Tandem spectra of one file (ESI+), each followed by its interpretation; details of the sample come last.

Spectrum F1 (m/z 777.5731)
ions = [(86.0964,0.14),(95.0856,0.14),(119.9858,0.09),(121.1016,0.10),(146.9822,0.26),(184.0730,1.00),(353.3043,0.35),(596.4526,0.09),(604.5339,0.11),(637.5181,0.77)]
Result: Fragments with one fitting formula: 95.0856 C7H11+, 86.0964 C5H12N+. The spectrum may be mixed. tR 684 s. Energy setting: 30.

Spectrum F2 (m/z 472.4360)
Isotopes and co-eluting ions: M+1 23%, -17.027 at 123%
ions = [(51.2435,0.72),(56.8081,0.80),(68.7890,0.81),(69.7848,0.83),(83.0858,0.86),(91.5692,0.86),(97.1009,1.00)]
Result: Best ion formula, uncertain: C28H58NO4+. Another ion of the same compound would help confirm this. Some main peaks are unassigned, so the spectrum may be mixed. tR 686 s. Energy setting: 30.

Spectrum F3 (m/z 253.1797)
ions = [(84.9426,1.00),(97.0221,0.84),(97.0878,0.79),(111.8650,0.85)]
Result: Best ion formula, uncertain: C15H25O3+. A better scan would help confirm this. Some main peaks are unassigned, so the spectrum may be mixed. tR 683 s. Energy setting: 30.

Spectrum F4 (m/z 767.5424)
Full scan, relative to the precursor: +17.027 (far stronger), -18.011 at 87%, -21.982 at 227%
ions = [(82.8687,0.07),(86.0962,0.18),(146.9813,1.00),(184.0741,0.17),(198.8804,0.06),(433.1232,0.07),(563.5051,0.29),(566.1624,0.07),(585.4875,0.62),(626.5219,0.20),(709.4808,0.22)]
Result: Neutral losses: C2H8NO4P to 626.5219. Best ion formula, uncertain: C43H77NO8P+. What was isolated is the M+1 isotope of that ion. tR 688 s. Energy setting: 30.

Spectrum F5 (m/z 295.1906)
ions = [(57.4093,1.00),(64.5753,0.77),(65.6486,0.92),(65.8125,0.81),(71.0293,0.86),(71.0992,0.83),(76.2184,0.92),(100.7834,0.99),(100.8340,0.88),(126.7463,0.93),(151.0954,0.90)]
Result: Best ion formula, uncertain: C17H27O4+. A better scan would help confirm this. Some main peaks are unassigned, so the spectrum may be mixed. The spectrum may be mixed. tR 685 s. Energy setting: 30.

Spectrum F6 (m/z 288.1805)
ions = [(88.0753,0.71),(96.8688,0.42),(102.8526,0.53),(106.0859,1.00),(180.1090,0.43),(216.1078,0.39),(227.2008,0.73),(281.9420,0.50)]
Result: Best ion formula, uncertain: C14H26NO5+. Some main peaks are unassigned, so the spectrum may be mixed. The spectrum may be mixed. tR 688 s. Energy setting: 30.

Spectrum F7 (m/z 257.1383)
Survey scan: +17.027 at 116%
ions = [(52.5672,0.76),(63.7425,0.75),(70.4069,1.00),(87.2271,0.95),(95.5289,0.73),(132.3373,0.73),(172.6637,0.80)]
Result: Best ion formula, uncertain: C13H21O5+. Another ion of the same compound would help confirm this. Some main peaks are unassigned, so the spectrum may be mixed. tR 686 s. Energy setting: 30.

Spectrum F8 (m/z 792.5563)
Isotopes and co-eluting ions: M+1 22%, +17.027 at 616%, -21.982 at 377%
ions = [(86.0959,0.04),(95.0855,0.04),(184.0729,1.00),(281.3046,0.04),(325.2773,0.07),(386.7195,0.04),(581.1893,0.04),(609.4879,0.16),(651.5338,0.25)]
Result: Best ion formula, uncertain: C45H79NO8P+. Class: Glycerophospholipids. tR 687 s. Energy setting: 30.

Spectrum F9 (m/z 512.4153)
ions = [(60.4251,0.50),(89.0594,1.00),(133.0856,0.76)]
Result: [M+NH4]+ of C26H54O8; a weak lead is Dodecylheptaglycol, CCCCCCCCCCCCOCCOCCOCCOCCOCCOCCOCCO or something close to it. Class: Organooxygen compounds. tR 686 s. Energy setting: 30.
Structure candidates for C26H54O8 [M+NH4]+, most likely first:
- Dodecylheptaglycol, CCCCCCCCCCCCOCCOCCOCCOCCOCCOCCOCCO, p=0.32
- none of these, p=0.68

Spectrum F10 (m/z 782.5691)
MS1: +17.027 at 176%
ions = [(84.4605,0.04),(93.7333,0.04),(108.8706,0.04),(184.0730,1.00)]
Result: Ion C44H81NO8P+, likely [M+H]+ of C44H80NO8P; structure open. Class: Glycerophospholipids. A better scan would help confirm this. tR 684 s. Energy setting: 30.

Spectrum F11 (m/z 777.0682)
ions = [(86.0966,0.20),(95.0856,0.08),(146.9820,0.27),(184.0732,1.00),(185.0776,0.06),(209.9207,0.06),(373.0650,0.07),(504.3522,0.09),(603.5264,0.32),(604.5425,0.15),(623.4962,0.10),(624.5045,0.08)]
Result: Fragments with one fitting formula: 95.0856 C7H11+, 86.0966 C5H12N+. The spectrum may be mixed. tR 686 s. Energy setting: 30.

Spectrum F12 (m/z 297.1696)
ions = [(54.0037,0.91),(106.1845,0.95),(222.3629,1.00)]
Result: Best ion formula, uncertain: C16H25O5+. Another ion of the same compound would help confirm this. Some main peaks are unassigned, so the spectrum may be mixed. The spectrum may be mixed. tR 688 s. Energy setting: 30.

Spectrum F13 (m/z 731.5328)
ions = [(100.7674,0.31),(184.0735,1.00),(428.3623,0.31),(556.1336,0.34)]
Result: Best ion formula, uncertain: C39H76N2O8P+. Class: Glycerophospholipids. tR 683 s. Energy setting: 30.

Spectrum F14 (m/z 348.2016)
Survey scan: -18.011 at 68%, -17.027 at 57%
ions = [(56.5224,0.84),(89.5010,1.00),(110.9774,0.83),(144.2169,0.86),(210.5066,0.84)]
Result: Best ion formula, uncertain: C16H30NO7+. Another ion of the same compound would help confirm this. Some main peaks are unassigned, so the spectrum may be mixed. tR 686 s. Energy setting: 30.

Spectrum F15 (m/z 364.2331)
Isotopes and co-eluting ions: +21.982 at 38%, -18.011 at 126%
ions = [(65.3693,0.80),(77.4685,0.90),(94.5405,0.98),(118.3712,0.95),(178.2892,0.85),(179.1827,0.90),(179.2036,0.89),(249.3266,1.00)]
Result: Best ion formula, uncertain: C17H34NO7+. Another ion of the same compound would help confirm this. Some main peaks are unassigned, so the spectrum may be mixed. tR 686 s. Energy setting: 30.

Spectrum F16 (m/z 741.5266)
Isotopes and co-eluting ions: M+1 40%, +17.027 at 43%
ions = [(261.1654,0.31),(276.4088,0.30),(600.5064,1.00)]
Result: Neutral losses: C2H8NO4P to 600.5064. Ion formula C41H75NO8P+; adduct and structure open. What was isolated is the M+1 isotope of that ion. tR 686 s. Energy setting: 30.

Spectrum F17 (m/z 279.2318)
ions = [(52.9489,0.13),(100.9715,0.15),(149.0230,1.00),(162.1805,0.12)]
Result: Best ion formula, uncertain: C18H31O2+. Some main peaks are unassigned, so the spectrum may be mixed. tR 684 s. Energy setting: 30.

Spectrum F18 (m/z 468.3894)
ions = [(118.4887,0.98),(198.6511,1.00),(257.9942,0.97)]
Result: Best ion formula, uncertain: C24H54NO7+. A better scan would help confirm this. Some main peaks are unassigned, so the spectrum may be mixed. tR 683 s. Energy setting: 30.

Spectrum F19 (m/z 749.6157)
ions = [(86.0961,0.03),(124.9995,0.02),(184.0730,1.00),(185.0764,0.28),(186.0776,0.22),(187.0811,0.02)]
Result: Formula candidates: C41H86N2O7P+ 0.38. The spectrum may be mixed. tR 686 s. Energy setting: 30.

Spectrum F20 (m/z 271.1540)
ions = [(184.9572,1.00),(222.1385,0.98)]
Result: Best ion formula, uncertain: C14H23O5+. Another ion of the same compound would help confirm this. Some main peaks are unassigned, so the spectrum may be mixed. The spectrum may be mixed. tR 687 s. Energy setting: 30.

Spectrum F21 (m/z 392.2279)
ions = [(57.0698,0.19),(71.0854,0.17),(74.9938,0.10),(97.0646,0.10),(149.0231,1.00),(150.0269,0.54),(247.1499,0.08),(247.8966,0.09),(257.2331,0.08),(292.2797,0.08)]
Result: Best ion formula, uncertain: C18H34NO8+. Another ion of the same compound would help confirm this. The spectrum may be mixed. tR 689 s. Energy setting: 30.

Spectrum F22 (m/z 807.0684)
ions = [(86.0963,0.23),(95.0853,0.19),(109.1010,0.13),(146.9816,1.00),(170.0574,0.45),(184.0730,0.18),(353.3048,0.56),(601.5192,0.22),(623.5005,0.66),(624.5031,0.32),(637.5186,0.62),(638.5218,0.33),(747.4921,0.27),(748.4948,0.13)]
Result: Fragments with one fitting formula: 109.1010 C8H13+, 95.0853 C7H11+, 86.0963 C5H12N+. The spectrum may be mixed. tR 688 s. Energy setting: 30.

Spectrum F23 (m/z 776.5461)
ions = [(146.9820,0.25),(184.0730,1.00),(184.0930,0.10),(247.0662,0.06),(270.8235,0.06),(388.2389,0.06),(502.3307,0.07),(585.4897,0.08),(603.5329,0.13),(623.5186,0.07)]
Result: Best ion formula, uncertain: C41H79NO10P+. A better scan would help confirm this. tR 684 s. Energy setting: 30.

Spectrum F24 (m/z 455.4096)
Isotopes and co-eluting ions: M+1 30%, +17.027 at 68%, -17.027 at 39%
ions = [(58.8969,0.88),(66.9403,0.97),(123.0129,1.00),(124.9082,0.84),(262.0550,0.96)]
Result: Best ion formula, uncertain: C28H55O4+. A better scan would help confirm this. Some main peaks are unassigned, so the spectrum may be mixed. tR 688 s. Energy setting: 30.

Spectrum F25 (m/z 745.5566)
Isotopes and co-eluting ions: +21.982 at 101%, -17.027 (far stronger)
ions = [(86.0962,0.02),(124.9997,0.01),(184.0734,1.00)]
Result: [M+H]+ of C41H78NO8P; a weak lead is CCCCCCC=CCCCCCCCC(=O)OCC(COP(=O)(O)OCCN(C)C)OC(=O)CCCCCCCCC=CCCCCCCC or something close to it. Class: Glycerophospholipids. What was isolated is the M+1 isotope of that ion. tR 684 s. Energy setting: 30.

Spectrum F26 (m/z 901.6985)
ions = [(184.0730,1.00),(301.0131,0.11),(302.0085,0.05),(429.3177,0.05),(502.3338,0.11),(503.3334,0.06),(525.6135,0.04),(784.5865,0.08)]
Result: Likely the lipid PC 42:3;O (C50H94NO9P, [M+NH4]+). tR 688 s. Energy setting: 30.

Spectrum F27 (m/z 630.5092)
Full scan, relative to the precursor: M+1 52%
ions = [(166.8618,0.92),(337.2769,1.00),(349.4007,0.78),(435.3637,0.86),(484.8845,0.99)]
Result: Best ion formula, uncertain: C39H68NO5+. Some main peaks are unassigned, so the spectrum may be mixed. tR 688 s. Energy setting: 30.

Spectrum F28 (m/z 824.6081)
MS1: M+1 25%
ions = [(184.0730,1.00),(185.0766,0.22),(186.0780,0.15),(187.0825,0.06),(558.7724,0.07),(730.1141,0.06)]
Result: Best ion formula, uncertain: C47H85NO8P+. tR 686 s. Energy setting: 30.

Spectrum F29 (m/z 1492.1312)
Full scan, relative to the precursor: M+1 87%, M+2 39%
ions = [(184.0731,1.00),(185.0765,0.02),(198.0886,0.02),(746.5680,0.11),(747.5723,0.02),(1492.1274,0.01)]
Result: Likely the lipid PC 33:1 (C41H80NO8P, [2M+H]+). Another ion of the same compound would help confirm this. tR 687 s. Energy setting: 30.

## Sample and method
Organism: Caenorhabditis elegans
Instrument: Thermo Orbitrap ID-X Tribrid
Genotype: wild type
Medium: NGM plates with OP50, 51 mM NaCl
Time: day 1 adult
Method: positive mode lipidomics, C18
Material: whole worms (day 1 adults)
Run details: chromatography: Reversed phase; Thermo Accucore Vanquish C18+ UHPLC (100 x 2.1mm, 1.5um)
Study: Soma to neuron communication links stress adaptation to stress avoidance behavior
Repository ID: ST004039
